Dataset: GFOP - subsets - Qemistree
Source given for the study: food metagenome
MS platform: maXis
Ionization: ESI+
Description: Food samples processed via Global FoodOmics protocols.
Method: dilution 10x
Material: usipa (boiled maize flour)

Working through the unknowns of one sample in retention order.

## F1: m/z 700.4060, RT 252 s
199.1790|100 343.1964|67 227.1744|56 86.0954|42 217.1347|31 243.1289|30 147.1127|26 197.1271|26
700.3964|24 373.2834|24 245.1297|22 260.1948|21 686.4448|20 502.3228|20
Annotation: Tentative composition C32H58N7O8S+.
Peak assignments: 86.0954 = C5H12N+ | 197.1271 = C10H17N2O2+ | 199.1790 = C11H23N2O+ | 217.1347 = C10H21N2OS+ | 227.1744 = C12H23N2O2+ | 243.1289 = C6H19N4O6+ | 260.1948 = C12H26N3O3+ | 700.3964 = precursor

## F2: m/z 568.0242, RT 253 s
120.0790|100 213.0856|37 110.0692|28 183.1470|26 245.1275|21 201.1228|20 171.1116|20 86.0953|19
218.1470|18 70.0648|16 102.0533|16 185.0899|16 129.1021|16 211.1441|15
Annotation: Small ions: 120.0790 C8H10N+, 102.0533 C4H8NO2+, 86.0953 C5H12N+, 70.0648 C4H8N+. Commonly read as 120.0790 (phenylalanine immonium), 86.0953 (leucine or isoleucine immonium), 70.0648 (proline immonium), though other structures fit.

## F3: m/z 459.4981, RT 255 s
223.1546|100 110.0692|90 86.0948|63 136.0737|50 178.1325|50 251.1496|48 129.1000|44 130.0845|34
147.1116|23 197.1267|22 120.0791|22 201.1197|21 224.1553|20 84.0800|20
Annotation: Small ions: 120.0791 C8H10N+, 86.0948 C5H12N+, 84.0800 C5H10N+. Commonly read as 120.0791 (phenylalanine immonium), 86.0948 (leucine or isoleucine immonium), 84.0800 (lysine or pipecolate immonium), though other structures fit.

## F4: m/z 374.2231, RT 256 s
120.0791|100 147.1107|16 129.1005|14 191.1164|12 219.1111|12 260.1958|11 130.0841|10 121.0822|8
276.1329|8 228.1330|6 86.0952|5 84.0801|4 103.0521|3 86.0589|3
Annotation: Small ions: 147.1107 C6H15N2O2+, 120.0791 C8H10N+, 86.0952 C5H12N+. Commonly read as 120.0791 (phenylalanine immonium), though other structures fit.

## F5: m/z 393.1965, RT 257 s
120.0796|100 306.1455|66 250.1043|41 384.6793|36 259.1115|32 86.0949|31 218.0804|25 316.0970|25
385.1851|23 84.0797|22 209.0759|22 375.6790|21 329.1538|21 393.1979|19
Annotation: Small ions: 120.0796 C8H10N+, 86.0949 C5H12N+, 84.0797 C5H10N+. Commonly read as 120.0796 (phenylalanine immonium), 86.0949 (leucine or isoleucine immonium), 84.0797 (lysine or pipecolate immonium), though other structures fit.

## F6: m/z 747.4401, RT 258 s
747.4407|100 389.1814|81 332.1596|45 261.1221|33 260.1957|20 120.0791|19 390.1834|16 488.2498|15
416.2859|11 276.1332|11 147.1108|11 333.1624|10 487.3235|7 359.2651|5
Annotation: Tentative formulas, best first: C40H63N2O11+, score 0.08. Small ions: 147.1108 C6H15N2O2+, 120.0791 C8H10N+. Commonly read as 120.0791 (phenylalanine immonium), though other structures fit.

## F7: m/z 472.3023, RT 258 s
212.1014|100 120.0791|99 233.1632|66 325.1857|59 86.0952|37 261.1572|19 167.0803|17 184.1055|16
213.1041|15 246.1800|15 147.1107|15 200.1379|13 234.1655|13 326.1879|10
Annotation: Small ions: 147.1107 C6H15N2O2+, 120.0791 C8H10N+, 86.0952 C5H12N+. Commonly read as 120.0791 (phenylalanine immonium), 86.0952 (leucine or isoleucine immonium), though other structures fit.

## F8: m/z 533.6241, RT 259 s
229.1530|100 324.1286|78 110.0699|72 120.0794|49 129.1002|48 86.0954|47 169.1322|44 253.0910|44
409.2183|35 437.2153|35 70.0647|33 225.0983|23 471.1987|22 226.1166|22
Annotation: Small ions: 120.0794 C8H10N+, 110.0699 C5H8N3+, 86.0954 C5H12N+, 70.0647 C4H8N+. Commonly read as 120.0794 (phenylalanine immonium), 110.0699 (histidine immonium), 86.0954 (leucine or isoleucine immonium), though other structures fit.

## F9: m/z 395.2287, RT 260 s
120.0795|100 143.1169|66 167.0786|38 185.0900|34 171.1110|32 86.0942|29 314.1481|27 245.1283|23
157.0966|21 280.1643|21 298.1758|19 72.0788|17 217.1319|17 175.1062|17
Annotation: Small ions: 143.1169 C7H15N2O+, 120.0795 C8H10N+. Commonly read as 120.0795 (phenylalanine immonium), though other structures fit.

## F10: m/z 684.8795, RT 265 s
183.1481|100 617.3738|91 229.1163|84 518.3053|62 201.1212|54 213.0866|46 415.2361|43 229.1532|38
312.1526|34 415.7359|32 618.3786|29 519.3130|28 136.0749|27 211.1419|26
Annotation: Small ions: 136.0749 C8H10NO+. Commonly read as 136.0749 (tyrosine immonium), though other structures fit.

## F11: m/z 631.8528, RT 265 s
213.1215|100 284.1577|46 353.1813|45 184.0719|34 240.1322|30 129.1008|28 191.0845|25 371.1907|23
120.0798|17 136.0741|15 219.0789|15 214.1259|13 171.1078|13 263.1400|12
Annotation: Small ions: 120.0798 C8H10N+. Commonly read as 120.0798 (phenylalanine immonium), though other structures fit.

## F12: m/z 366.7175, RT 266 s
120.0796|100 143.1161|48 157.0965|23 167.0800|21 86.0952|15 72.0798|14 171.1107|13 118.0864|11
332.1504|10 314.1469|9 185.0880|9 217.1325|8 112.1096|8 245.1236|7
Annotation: Small ions: 120.0796 C8H10N+, 86.0952 C5H12N+, 72.0798 C4H10N+. Commonly read as 120.0796 (phenylalanine immonium), 86.0952 (leucine or isoleucine immonium), though other structures fit.

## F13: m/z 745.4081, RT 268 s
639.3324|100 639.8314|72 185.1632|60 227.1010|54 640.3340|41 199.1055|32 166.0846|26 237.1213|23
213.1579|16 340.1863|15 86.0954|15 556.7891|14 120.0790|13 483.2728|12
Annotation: Small ions: 120.0790 C8H10N+, 86.0954 C5H12N+.

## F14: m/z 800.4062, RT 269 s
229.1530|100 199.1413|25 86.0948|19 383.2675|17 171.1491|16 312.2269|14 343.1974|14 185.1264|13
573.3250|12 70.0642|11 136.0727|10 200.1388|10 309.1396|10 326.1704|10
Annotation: Small ions: 86.0948 C5H12N+, 70.0642 C4H8N+. Commonly read as 86.0948 (leucine or isoleucine immonium), though other structures fit.

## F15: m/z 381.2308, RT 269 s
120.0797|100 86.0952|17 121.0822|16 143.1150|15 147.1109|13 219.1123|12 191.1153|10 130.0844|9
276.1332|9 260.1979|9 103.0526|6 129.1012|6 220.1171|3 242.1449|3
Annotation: Small ions: 147.1109 C6H15N2O2+, 120.0797 C8H10N+, 103.0526 C8H7+, 86.0952 C5H12N+. Commonly read as 120.0797 (phenylalanine immonium), 86.0952 (leucine or isoleucine immonium), though other structures fit.
